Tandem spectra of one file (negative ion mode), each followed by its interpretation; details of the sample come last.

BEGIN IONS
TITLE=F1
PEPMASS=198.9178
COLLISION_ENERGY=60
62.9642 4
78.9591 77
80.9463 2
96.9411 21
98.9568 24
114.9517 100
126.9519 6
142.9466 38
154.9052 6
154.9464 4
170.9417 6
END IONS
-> Likely inorganic or metal-containing ion. The spectrum may be mixed. Retention time: 13.5 min.

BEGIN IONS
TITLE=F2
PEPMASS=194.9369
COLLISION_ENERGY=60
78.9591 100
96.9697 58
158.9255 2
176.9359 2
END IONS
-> Likely inorganic or metal-containing ion. The spectrum may be mixed. Retention time: 13.6 min.

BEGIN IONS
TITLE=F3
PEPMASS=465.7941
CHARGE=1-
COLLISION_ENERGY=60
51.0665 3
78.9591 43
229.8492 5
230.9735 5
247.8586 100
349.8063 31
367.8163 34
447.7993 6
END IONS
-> Likely inorganic or metal-containing ion. Retention time: 13.7 min.

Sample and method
Organism or sample type: Quercus ilex
MS platform: Thermo Q Exactive Orbitrap
Study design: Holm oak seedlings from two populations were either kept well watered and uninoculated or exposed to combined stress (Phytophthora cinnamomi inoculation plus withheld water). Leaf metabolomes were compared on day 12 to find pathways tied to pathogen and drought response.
This injection: treatment: control (watered, not inoculated); material: leaf; time: day 12; method: negative mode; chromatography: Reversed phase; ACQUITY UPLC BEH C18 (100 x 2.1mm,1.7um)
Study: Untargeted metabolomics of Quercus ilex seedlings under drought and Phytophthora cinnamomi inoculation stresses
